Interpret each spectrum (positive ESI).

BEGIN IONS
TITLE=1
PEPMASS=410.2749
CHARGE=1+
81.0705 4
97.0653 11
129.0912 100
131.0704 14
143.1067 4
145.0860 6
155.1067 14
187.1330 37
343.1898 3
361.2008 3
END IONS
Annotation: C19H40NO8+; most likely C19H36O8 as [M+NH4]+. No structure assigned. RT 9.8 min.
Annotated peaks: m/z 187.1330 C10H19O3+; m/z 155.1067 C9H15O2+; m/z 145.0860 C7H13O3+; m/z 143.1067 C8H15O2+; m/z 131.0704 C6H11O3+; m/z 129.0912 C7H13O2+; m/z 97.0653 C6H9O+

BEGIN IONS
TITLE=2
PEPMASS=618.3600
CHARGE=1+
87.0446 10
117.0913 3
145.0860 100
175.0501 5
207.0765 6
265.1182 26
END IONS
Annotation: By mass alone: 145.0860 C7H13O3+, 87.0446 C4H7O2+. No formula scored well. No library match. RT 9.8 min.

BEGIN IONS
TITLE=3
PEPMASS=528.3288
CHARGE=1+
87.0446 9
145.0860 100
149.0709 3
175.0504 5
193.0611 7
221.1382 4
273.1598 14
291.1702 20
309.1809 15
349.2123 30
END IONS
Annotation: Ion formula probably C29H47NNaO6+. Another ion of the same compound would help confirm this. RT 9.8 min.
Annotated peaks: m/z 145.0860 C7H13O3+; m/z 87.0446 C4H7O2+

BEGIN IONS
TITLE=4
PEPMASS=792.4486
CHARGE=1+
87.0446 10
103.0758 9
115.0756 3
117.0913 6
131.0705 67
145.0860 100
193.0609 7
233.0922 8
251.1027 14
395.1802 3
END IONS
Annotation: By mass alone: 145.0860 C7H13O3+, 131.0705 C6H11O3+, 117.0913 C6H13O2+, 103.0758 C5H11O2+, 87.0446 C4H7O2+. No formula scored well. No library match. RT 9.8 min.

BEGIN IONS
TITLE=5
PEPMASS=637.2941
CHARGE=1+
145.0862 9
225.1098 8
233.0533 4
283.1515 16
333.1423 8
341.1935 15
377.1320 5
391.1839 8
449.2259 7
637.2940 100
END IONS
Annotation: By mass alone: 145.0862 C7H13O3+. No formula scored well. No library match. RT 9.8 min.

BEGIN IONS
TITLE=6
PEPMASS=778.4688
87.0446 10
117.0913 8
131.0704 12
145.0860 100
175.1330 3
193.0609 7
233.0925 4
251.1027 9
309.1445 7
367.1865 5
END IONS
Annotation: By mass alone: 145.0860 C7H13O3+, 131.0704 C6H11O3+, 117.0913 C6H13O2+, 87.0446 C4H7O2+. No formula scored well. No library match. RT 9.9 min.

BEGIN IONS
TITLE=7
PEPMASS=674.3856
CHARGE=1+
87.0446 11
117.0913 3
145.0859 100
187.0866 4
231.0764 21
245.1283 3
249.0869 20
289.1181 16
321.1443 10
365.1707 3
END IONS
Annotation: By mass alone: 145.0859 C7H13O3+, 87.0446 C4H7O2+. No formula scored well. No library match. RT 9.9 min.

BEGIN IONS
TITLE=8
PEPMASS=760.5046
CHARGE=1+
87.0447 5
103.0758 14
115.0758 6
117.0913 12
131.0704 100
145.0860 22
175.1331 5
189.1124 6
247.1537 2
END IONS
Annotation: C36H74NO15+; most likely C36H70O15 as [M+NH4]+. No structure assigned. RT 9.9 min.
Annotated peaks: m/z 189.1124 C9H17O4+; m/z 175.1331 C9H19O3+; m/z 145.0860 C7H13O3+; m/z 131.0704 C6H11O3+; m/z 117.0913 C6H13O2+; m/z 115.0758 C6H11O2+; m/z 103.0758 C5H11O2+; m/z 87.0447 C4H7O2+

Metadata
Source given for the study: environmental samples
MS platform: Q Exactive
Preparation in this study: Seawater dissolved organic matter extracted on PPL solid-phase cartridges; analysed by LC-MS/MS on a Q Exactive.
Sample metadata: material: seawater dissolved organic matter (PPL extract); extract: PPL solid phase extraction; setting: coastal survey (MBHUI)
Project: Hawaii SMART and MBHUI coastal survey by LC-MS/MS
